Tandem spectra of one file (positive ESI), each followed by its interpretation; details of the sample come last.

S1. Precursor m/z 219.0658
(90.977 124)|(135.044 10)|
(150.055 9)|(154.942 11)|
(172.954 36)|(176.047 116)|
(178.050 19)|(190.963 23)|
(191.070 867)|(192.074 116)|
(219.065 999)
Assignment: C12H11O4+; most likely C12H10O4 as [M+H]+. No structure assigned. This scan alone may not settle the call. Eluted at 3.3 min.
Assigned peaks: 219.065 C12H11O4+ precursor; 191.070 C11H11O3+ (loss of CO); 176.047 C10H8O3+•
Ranked candidates for C12H10O4 [M+H]+: 4-hydroxy-7-methoxy-3-methylnaphthalene-1,2-dione, COc1ccc2c(c1)C(=O)C(=O)C(C)=C2O: 0.07; 5-hydroxy-2-methoxy-7-methylnaphthalene-1,4-dione, COC1=CC(=O)c2c(O)cc(C)cc2C1=O: 0.04; 8-Hydroxy-2-methoxy-6-methyl-1,4-naphthoquinone, COC1=CC(=O)c2cc(C)cc(O)c2C1=O: 0.04; something else: 0.85

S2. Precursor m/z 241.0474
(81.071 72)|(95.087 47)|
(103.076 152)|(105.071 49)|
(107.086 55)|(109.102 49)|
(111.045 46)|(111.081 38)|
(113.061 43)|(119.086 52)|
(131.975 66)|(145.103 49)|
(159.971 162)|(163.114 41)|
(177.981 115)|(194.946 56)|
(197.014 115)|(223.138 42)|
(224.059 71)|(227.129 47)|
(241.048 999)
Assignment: Composition C12H10NaO4+; not identified further. This ion alone may not settle the call. Eluted at 3.3 min.

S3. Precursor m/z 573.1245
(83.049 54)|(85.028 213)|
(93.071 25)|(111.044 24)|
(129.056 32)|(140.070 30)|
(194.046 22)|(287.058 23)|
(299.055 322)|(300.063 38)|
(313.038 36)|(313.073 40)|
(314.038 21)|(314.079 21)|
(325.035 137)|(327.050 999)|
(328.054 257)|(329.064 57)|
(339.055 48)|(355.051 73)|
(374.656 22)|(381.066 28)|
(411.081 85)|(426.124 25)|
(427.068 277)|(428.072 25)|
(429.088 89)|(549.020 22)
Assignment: Tentative composition C27H25O14+. Eluted at 3.3 min.
Assigned peaks: 427.068 C21H15O10+ (loss of C6H10O4); 355.051 C11H15O13+; 339.055 C11H15O12+; 327.050 C17H11O7+; 325.035 C17H9O7+; 299.055 C16H11O6+; 85.028 C4H5O2+; 83.049 C5H7O+

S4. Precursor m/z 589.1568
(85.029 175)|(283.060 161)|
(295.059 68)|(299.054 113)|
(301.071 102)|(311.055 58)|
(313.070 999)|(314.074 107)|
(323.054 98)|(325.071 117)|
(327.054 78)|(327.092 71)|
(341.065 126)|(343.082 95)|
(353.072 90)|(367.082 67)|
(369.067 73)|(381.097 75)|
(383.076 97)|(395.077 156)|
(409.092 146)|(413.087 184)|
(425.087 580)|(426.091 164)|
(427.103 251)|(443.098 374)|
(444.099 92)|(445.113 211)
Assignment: Tentative composition C28H29O14+. Eluted at 3.3 min.
Assigned peaks: 445.113 C22H21O10+ (loss of C6H8O4); 443.098 C22H19O10+ (loss of C6H10O4); 427.103 C22H19O9+ (loss of C6H10O5); 425.087 C22H17O9+ (loss of C6H12O5); 413.087 C21H17O9+ (loss of C7H12O5); 409.092 C22H17O8+ (loss of C6H12O6); 395.077 C21H15O8+ (loss of C7H14O6); 383.076 C20H15O8+; 381.097 C21H17O7+; 369.067 C12H17O13+; 367.082 C20H15O7+; 353.072 C12H17O12+; 343.082 C18H15O7+; 341.065 C18H13O7+; 327.092 C11H19O11+; 325.071 C18H13O6+; 323.054 C18H11O6+; 313.070 C17H13O6+; 311.055 C17H11O6+; 301.071 C16H13O6+; 299.054 C16H11O6+; 295.059 C17H11O5+; 283.060 C16H11O5+; 85.029 C4H5O2+

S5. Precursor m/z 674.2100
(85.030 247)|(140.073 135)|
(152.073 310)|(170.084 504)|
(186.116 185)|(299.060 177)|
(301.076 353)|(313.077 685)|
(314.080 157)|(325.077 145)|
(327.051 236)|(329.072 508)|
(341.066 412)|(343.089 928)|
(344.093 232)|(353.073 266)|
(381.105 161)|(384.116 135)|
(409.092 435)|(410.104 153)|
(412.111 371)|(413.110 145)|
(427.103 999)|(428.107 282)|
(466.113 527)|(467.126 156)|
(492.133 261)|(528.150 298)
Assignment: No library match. Ranked ion formulas (unconfirmed): C36H33N3NaO9+ (score 0.28, explains 92%). Losses from the precursor: C6H10O4 to 528.150. Eluted at 3.3 min.

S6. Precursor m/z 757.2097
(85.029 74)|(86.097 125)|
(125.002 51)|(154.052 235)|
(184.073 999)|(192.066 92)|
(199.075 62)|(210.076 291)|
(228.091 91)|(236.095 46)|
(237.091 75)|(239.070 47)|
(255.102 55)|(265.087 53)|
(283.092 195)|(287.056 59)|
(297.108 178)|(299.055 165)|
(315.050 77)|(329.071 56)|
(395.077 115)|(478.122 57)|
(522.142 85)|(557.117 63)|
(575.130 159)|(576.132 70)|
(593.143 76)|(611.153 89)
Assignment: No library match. No confident formula. Fragments with one fitting formula: 86.097 C5H12N+, 85.029 C4H5O2+. Eluted at 3.3 min.

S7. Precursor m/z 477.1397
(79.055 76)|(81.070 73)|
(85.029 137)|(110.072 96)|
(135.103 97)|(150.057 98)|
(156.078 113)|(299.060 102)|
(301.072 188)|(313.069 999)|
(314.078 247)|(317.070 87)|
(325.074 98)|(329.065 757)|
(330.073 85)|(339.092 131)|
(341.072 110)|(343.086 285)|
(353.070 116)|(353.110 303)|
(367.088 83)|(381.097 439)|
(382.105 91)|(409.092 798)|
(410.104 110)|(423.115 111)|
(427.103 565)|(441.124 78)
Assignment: C23H25O11+; most likely C23H24O11 as [M+H]+. No structure assigned. Eluted at 3.3 min.
Assigned peaks: 427.103 C22H19O9+ (loss of CH6O2); 409.092 C22H17O8+ (loss of CH8O3); 381.097 C21H17O7+ (loss of C2H8O4); 339.092 C12H19O11+ (loss of C11H6); 329.065 C17H13O7+ (loss of C6H12O4); 314.078 C17H14O6+•; 299.060 C9H15O11+ (loss of C14H10); 85.029 C4H5O2+; 81.070 C6H9+; 79.055 C6H7+

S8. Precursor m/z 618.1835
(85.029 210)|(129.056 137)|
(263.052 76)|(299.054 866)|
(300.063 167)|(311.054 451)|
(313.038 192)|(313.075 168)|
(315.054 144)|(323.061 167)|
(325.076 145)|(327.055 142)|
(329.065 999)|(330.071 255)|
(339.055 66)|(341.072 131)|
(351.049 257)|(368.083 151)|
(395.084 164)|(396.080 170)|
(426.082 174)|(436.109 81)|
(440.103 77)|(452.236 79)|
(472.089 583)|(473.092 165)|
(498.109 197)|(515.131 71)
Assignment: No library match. No confident formula. Eluted at 3.3 min.

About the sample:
Source: Zea mays
Mass spectrometer: Q-Exactive
Study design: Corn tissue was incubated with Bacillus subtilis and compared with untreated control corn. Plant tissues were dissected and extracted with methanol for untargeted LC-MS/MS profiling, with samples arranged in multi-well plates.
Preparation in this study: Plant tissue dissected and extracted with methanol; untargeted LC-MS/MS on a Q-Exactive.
Extract: methanol
Treatment: untreated control
Material: corn plant tissue
Data set: Corn-Bacillus Interaction V
Accession: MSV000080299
